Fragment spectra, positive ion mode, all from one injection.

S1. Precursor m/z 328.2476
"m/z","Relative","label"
"328.2485","999","C18H34NO4+ precursor"
"311.1994","120",""
"310.2377","103","C18H32NO3+"
"292.2272","85","C18H30NO2+"
"268.2271","74","C16H30NO2+"
"254.2115","158","C15H28NO2+"
"214.1441","86","C11H20NO3+"
"196.1335","94","C11H18NO2+"
"189.1639","109",""
"187.1483","102",""
"181.1225","69","C11H17O2+"
"172.1333","185","C9H18NO2+"
"163.1118","74","C11H15O+"
"159.1168","50","C12H15+"
"154.1227","124","C9H16NO+"
"147.1169","88","C11H15+"
"145.1012","136","C11H13+"
"142.1228","71",""
"141.0547","66","C7H9O3+"
"135.1169","64","C10H15+"
"133.1013","76","C10H13+"
"125.0962","66","C8H13O+"
"123.0441","117","C7H7O2+"
"121.1012","105",""
"119.0856","94","C9H11+"
"109.1012","169","C8H13+"
"107.0856","81","C8H11+"
"105.0700","59","C8H9+"
"100.1121","136",""
"99.0805","84","C6H11O+"
"95.0855","93","C7H11+"
"95.0492","71","C6H7O+"
"93.0700","61","C7H9+"
"81.0699","119","C6H9+"
"69.0700","78","C5H9+"
"67.0544","59","C5H7+"
Call: Composition C18H34NO4+; not identified further. A better scan would help confirm this. (p = 0.94). Observed at 235 s.

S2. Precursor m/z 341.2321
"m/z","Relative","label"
"291.1971","455",""
"273.1854","622","C18H25O2+"
"255.1745","538","C18H23O+"
"237.1644","434","C18H21+"
"203.1433","431",""
"201.0889","574",""
"196.1698","647",""
"195.1193","362",""
"185.1326","655","C14H17+"
"183.1168","352","C14H15+"
"176.0683","469",""
"172.0969","832",""
"171.1166","612","C13H15+"
"161.1325","999","C12H17+"
"159.1169","733","C12H15+"
"157.1011","369","C12H13+"
"147.1169","408","C11H15+"
"145.1013","829","C11H13+"
"137.0963","360","C9H13O+"
"133.1014","509","C10H13+"
"131.0854","521","C10H11+"
"121.1012","538",""
"119.0856","767","C9H11+"
"109.1013","368","C8H13+"
"107.0856","738","C8H11+"
"105.0700","513","C8H9+"
"101.0599","410","C5H9O2+"
"99.0441","575","C5H7O2+"
"97.0649","461","C6H9O+"
"95.0856","569","C7H11+"
"93.0700","749","C7H9+"
"91.0543","385","C7H7+"
"81.0700","667","C6H9+"
"71.0493","574","C4H7O+"
"67.0544","373","C5H7+"
"57.0338","364","C3H5O+"
Call: Tentative composition C19H33O5+. (p = 0.76). Observed at 235 s.

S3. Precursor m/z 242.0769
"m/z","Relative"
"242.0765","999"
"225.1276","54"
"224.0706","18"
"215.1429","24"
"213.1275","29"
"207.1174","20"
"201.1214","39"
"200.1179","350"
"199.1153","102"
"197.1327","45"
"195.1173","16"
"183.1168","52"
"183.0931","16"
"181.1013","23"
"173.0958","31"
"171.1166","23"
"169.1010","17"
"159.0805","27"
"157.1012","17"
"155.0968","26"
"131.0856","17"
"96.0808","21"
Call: Small ions: 96.0808 C6H10N+. No formula scored well. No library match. Observed at 236 s.

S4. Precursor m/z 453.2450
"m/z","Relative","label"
"435.2420","178",""
"417.1878","95",""
"404.2124","158",""
"403.2090","999",""
"333.1672","94","C17H26NaO5+"
"198.1127","46",""
Call: Tentative composition C22H38NaO8+. (p = 0.51). Observed at 237 s.

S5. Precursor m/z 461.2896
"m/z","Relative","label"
"461.2899","647","C27H41O6+ precursor"
"444.2843","79",""
"443.2791","440","C27H39O5+"
"426.2720","184",""
"425.2686","999","C27H37O4+"
"408.2614","94",""
"407.2580","515","C27H35O3+"
"389.2475","150","C27H33O2+"
"357.2063","48","C22H29O4+"
"337.2162","294",""
"329.2112","96","C21H29O3+"
"311.2006","193","C21H27O2+"
"301.1796","60","C19H25O3+"
"295.2052","51","C21H27O+"
"265.1582","47",""
"242.0764","66",""
"217.1587","59","C15H21O+"
"199.1144","53",""
"198.1126","990",""
"173.0961","69","C12H13O+"
"171.1165","51","C13H15+"
"160.0968","46",""
"153.0910","65","C9H13O2+"
"145.1012","46","C11H13+"
"139.0753","57","C8H11O2+"
"135.0806","48","C9H11O+"
"123.0805","66","C8H11O+"
"121.0648","58","C8H9O+"
"113.0598","104","C6H9O2+"
"109.1012","61","C8H13+"
"97.0648","42","C6H9O+"
"95.0855","47","C7H11+"
"95.0491","54","C6H7O+"
"85.0648","150","C5H9O+"
"81.0700","44","C6H9+"
"67.0544","52","C5H7+"
Call: Likely formula C27H40O6 ([M+H]+, ion C27H41O6+). (p = 0.73). Observed at 237 s.

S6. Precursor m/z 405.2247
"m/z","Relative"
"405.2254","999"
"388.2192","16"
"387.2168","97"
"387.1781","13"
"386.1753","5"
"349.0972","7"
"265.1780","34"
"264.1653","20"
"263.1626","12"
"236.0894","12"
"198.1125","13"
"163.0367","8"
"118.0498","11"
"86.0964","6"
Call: Tentative composition C21H34NaO6+. A better scan would help confirm this. Observed at 238 s.

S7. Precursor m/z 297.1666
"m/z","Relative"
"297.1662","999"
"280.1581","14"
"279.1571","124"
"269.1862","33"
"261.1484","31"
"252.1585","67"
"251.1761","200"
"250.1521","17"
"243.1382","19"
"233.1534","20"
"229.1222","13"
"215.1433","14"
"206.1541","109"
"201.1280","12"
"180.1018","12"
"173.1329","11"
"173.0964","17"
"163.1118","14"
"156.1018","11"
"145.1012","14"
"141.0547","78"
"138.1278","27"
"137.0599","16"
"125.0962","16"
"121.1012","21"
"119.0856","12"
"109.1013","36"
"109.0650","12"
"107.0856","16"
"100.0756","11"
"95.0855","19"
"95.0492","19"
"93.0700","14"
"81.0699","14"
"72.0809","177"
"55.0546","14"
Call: Tentative composition C14H26NaO5+. A better scan would help confirm this. Observed at 239 s.

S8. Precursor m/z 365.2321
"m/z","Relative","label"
"365.2329","140","C21H33O5+ precursor"
"348.2252","114",""
"347.2220","618","C21H31O4+"
"347.1825","465",""
"330.2145","159",""
"329.2110","999","C21H29O3+"
"311.2005","306","C21H27O2+"
"293.1902","113","C21H25O+"
"249.1482","263","C15H21O3+"
"243.1380","113",""
"231.1382","169","C15H19O2+"
"225.1275","99",""
"221.1171","319","C13H17O3+"
"213.1273","111",""
"207.1745","142","C14H23O+"
"205.1590","109","C14H21O+"
"203.1066","142","C13H15O2+"
"201.1640","122","C15H21+"
"201.0912","101",""
"189.1640","408","C14H21+"
"187.1483","174","C14H19+"
"159.1169","116","C12H15+"
"147.1147","227",""
"145.0990","187",""
"141.0525","281",""
"140.0685","102",""
"133.0991","153",""
"123.0420","411",""
"121.0991","244",""
"119.0835","249",""
"109.0992","285",""
"107.0836","143",""
"99.0785","113",""
"95.0837","122",""
"95.0472","195",""
"81.0682","178",""
Call: Likely formula C21H32O5 ([M+H]+, ion C21H33O5+). A better scan would help confirm this. (p = 0.88). Observed at 239 s.

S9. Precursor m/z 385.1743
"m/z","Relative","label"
"385.1752","999","C19H26N2NaO5+ precursor"
"367.1901","8",""
"348.2232","11",""
"344.1538","10",""
"343.1516","34","C18H24NaO5+"
"330.2135","9",""
"301.1429","8","C18H21O4+"
"246.1551","11",""
"245.1515","142","C14H22NaO2+"
"232.0947","10","C11H15NNaO3+"
"227.1413","6","C14H20NaO+"
"218.0790","17","C10H13NNaO3+"
"203.1048","10","C11H16NaO2+"
"198.1126","10","C10H16NO3+"
"191.1070","13","C12H15O2+"
"163.0367","9","C7H8NaO3+"
"135.0054","7","C5H4NaO3+"
"109.1014","7","C8H13+"
Call: Tentative composition C19H26N2NaO5+. (p = 0.51). Observed at 239 s.

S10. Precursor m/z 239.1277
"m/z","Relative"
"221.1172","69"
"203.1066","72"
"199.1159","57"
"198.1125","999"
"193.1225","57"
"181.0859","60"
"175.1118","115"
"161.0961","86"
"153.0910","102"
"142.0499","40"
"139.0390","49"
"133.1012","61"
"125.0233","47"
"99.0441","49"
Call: Likely formula C13H18O4 ([M+H]+, ion C13H19O4+). Much of the strong signal is not assigned to this ion. Observed at 240 s.

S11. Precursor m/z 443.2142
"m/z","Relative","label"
"443.2163","400","C22H32N2NaO6+ precursor"
"426.2082","151",""
"425.2677","69",""
"425.2052","999","C22H30N2NaO5+"
"403.1822","96",""
"248.0896","45","C11H15NNaO4+"
"246.1102","308","C12H17NNaO3+"
"238.1440","41","C13H20NO3+"
"220.0946","83","C10H15NNaO3+"
Call: Likely formula C22H32N2O6 ([M+Na]+, ion C22H32N2NaO6+). (p = 0.83). Observed at 241 s.

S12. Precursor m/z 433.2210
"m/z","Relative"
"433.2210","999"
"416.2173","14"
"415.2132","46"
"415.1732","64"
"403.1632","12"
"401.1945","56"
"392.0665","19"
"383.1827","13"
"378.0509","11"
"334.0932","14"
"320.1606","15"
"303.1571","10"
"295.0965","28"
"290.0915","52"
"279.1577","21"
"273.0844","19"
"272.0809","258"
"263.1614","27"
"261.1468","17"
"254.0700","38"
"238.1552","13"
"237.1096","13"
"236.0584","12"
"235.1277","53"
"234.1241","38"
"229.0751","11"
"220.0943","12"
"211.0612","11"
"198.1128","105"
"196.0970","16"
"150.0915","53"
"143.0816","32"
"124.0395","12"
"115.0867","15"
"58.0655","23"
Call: Losses from the precursor: CH4O to 401.1945. Small ions: 150.0915 C9H12NO+, 143.0816 C6H11N2O2+, 115.0867 C5H11N2O+, 58.0655 C3H8N+. No formula scored well. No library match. Observed at 241 s.

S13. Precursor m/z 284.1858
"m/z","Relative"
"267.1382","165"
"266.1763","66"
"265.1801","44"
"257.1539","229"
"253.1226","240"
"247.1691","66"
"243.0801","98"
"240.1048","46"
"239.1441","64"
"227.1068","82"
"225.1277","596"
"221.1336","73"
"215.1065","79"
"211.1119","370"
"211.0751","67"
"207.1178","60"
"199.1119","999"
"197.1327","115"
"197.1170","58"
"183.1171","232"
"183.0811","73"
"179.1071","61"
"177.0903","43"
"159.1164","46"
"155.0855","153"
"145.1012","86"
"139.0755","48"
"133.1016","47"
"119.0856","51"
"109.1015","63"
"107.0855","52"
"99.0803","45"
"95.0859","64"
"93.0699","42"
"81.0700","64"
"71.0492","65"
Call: Likely formula C15H22O4 ([M+NH4]+, ion C15H26NO4+). Observed at 241 s.

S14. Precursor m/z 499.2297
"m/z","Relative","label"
"458.1314","74",""
"302.0399","45",""
"280.0434","103",""
"262.1136","77",""
"261.1101","999","C13H18NaO4+"
"258.0505","45",""
"222.9728","47",""
"198.1128","79",""
Call: Tentative composition C26H36NaO8+. (p = 0.86). Observed at 242 s.

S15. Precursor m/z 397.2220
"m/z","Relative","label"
"379.2122","554","C21H31O6+"
"361.2005","729","C21H29O5+"
"343.1904","653","C21H27O4+"
"325.1803","327","C21H25O3+"
"249.1487","875","C15H21O3+"
"235.1695","268","C15H23O2+"
"223.0959","158","C12H15O4+"
"217.0864","211","C13H13O3+"
"215.0914","525","C10H15O5+"
"205.0861","274","C12H13O3+"
"199.1153","407",""
"199.0964","150","C10H15O4+"
"198.1128","440",""
"197.0811","792","C10H13O4+"
"187.0753","152","C12H11O2+"
"179.0704","414","C10H11O3+"
"177.0912","160","C11H13O2+"
"175.1121","147","C12H15O+"
"163.1118","194","C11H15O+"
"161.0598","482","C10H9O2+"
"151.0756","268","C9H11O2+"
"147.1169","156","C11H15+"
"145.1012","155","C11H13+"
"135.1170","150","C10H15+"
"133.1014","177","C10H13+"
"123.0441","256","C7H7O2+"
"119.0857","162","C9H11+"
"119.0493","200","C8H7O+"
"109.1012","219","C8H13+"
"109.0650","175","C7H9O+"
"107.0856","401","C8H11+"
"97.0649","183","C6H9O+"
"95.0856","300","C7H11+"
"95.0492","999","C6H7O+"
"93.0699","186","C7H9+"
"81.0700","186","C6H9+"
Call: Likely formula C21H32O7 ([M+H]+, ion C21H33O7+). (p = 0.78). Observed at 243 s.

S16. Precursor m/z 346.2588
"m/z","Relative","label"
"346.2585","213","C18H36NO5+ precursor"
"232.1546","107","C11H22NO4+"
"173.1174","181","C9H17O3+"
"155.1067","85","C9H15O2+"
"147.1169","59","C11H15+"
"142.1228","52","C8H16NO+"
"139.1119","62","C9H15O+"
"109.1013","70","C8H13+"
"99.0806","51","C6H11O+"
"60.0447","999","C2H6NO+"
Call: Tentative composition C18H36NO5+. Another ion of the same compound would help confirm this. (p = 0.57). Observed at 243 s.

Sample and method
Sample origin: Alternaria
MS platform: Q Exactive
Preparation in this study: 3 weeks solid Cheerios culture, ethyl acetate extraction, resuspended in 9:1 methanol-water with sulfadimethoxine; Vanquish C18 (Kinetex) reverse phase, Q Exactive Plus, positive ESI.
Material: fungal culture extract
Extract: ethyl acetate
Method: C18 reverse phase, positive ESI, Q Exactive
Time: 3 weeks
Dataset: Chemical and Genetic Fungal Diversity
